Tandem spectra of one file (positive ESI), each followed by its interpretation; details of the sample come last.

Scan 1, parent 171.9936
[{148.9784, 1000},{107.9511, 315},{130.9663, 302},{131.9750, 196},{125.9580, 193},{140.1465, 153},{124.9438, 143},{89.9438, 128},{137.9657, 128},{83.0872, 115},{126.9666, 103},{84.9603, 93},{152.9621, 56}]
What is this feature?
Reads as inorganic or metal-containing ion. Estimated probability 0.80. RT = 10.5 min

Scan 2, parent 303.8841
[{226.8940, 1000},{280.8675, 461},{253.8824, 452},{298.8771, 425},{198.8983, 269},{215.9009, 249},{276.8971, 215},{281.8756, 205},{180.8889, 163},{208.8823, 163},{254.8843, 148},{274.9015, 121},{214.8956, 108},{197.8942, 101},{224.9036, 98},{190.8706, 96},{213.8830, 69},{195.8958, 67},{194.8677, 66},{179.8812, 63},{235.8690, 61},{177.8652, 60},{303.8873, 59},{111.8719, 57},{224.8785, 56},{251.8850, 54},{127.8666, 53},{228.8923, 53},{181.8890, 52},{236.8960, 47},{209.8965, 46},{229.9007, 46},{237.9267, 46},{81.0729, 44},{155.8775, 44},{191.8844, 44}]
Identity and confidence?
Reads as inorganic or metal-containing ion. Estimated probability 0.80. RT = 10.6 min

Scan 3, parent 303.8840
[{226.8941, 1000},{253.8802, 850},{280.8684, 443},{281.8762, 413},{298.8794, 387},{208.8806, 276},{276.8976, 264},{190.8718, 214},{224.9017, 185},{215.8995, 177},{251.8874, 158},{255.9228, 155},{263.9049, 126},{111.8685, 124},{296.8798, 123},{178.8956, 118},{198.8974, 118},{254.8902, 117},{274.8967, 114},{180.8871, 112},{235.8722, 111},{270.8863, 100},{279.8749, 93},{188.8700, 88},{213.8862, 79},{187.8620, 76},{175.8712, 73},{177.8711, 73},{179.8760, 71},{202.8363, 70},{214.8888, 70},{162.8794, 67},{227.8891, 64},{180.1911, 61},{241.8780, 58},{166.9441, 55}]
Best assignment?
Reads as inorganic or metal-containing ion. Estimated probability 0.80. RT = 10.6 min

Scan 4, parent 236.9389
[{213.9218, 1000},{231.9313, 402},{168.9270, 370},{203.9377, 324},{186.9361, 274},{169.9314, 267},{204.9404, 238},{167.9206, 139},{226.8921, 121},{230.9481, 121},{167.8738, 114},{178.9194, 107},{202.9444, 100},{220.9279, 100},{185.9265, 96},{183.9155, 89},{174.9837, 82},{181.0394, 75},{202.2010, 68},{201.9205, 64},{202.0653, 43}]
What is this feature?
Reads as inorganic or metal-containing ion. Estimated probability 0.80. RT = 10.6 min

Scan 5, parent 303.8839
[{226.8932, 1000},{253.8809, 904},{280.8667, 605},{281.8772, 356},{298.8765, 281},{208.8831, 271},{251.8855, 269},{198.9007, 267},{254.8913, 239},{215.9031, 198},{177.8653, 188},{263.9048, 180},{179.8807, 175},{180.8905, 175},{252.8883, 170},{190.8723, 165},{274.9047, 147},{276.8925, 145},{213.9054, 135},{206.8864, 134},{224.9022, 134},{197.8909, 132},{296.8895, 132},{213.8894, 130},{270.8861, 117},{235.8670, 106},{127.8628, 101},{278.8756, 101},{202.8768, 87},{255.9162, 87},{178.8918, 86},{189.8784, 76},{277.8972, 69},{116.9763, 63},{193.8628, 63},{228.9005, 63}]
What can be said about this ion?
Reads as inorganic or metal-containing ion. Estimated probability 0.80. RT = 10.7 min

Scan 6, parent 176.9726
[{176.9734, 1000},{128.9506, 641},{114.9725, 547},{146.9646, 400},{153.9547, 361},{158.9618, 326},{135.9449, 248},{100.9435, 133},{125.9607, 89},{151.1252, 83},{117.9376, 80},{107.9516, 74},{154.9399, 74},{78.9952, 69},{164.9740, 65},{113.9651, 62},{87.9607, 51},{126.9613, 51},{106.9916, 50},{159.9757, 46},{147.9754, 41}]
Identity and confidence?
Reads as inorganic or metal-containing ion. Estimated probability 0.80. RT = 10.7 min

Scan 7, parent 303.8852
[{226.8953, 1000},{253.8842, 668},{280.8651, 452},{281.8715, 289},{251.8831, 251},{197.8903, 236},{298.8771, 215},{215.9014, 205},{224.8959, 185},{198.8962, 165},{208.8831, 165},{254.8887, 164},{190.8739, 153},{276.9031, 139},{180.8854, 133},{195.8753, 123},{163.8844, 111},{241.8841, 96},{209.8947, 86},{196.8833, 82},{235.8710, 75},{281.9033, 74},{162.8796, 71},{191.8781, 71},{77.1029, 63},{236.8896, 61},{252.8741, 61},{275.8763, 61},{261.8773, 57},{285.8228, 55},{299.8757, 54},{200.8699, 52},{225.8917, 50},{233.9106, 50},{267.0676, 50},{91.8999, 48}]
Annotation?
Reads as inorganic or metal-containing ion. Estimated probability 0.80. RT = 10.7 min

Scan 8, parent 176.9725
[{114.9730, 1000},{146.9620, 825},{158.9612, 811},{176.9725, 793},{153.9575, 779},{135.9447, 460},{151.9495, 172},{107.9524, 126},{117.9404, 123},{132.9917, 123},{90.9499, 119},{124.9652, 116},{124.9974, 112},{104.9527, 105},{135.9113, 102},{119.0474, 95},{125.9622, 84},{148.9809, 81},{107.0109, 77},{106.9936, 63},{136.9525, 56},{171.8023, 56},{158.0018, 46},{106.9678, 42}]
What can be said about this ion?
Reads as inorganic or metal-containing ion. Estimated probability 0.80. RT = 10.7 min

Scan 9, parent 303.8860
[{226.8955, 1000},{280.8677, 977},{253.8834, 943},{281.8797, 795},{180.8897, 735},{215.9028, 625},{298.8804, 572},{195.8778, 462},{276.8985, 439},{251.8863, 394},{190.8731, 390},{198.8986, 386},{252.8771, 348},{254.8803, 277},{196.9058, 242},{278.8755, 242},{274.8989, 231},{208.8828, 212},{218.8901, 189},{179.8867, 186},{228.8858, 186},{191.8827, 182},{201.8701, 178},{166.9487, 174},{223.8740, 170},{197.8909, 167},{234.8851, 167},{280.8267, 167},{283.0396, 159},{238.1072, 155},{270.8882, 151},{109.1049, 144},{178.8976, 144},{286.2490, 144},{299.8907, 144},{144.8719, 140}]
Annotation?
Reads as inorganic or metal-containing ion. A better scan would help confirm this. Estimated probability 0.78. RT = 10.7 min

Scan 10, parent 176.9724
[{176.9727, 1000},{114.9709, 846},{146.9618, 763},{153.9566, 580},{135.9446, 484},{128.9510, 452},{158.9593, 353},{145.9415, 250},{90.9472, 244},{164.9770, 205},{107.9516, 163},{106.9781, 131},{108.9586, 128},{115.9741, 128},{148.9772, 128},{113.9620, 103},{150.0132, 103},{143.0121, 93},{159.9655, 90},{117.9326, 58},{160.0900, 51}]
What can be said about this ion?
Reads as inorganic or metal-containing ion. Estimated probability 0.80. RT = 10.7 min

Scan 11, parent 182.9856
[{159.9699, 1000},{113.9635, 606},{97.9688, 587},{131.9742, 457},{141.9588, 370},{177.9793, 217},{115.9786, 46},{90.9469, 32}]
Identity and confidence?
Reads as inorganic or metal-containing ion. Estimated probability 0.80. RT = 10.8 min

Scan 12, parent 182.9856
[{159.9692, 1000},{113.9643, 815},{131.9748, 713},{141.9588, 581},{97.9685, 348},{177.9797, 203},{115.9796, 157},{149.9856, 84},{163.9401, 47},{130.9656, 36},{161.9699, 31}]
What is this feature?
Reads as inorganic or metal-containing ion. Estimated probability 0.80. RT = 10.8 min

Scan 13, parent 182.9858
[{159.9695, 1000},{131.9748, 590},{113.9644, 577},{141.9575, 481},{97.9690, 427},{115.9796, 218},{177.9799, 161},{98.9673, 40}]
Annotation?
Reads as inorganic or metal-containing ion. Estimated probability 0.80. RT = 10.8 min

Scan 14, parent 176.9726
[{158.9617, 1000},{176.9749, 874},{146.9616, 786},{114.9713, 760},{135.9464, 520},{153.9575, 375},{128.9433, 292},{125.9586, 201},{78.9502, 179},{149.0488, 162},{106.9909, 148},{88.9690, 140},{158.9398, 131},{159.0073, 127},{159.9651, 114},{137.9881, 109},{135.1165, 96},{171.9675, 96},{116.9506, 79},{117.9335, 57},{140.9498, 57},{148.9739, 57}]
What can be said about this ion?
Reads as iron adduct ion (FeC3H7NO4+). Estimated probability 0.84. RT = 10.8 min

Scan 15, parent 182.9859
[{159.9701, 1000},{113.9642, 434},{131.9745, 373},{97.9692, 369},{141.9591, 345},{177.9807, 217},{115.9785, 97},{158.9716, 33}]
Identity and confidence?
Reads as inorganic or metal-containing ion. Estimated probability 0.80. RT = 10.8 min

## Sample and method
Source: Homo sapiens
Mass spectrometer: maXis
Preparation in this study: Fecal extracts analysed by untargeted LC-MS/MS on a Bruker maXis qTOF mass spectrometer.
Method: maXis qTOF LC-MS/MS
Plant types per week: fewer than 5
Material: feces
Project: Feature-Based Molecular Networking Workshop - American Gut subset with metadata for plant consumption
Tags: AMG, workshop, feature-based molecular networking
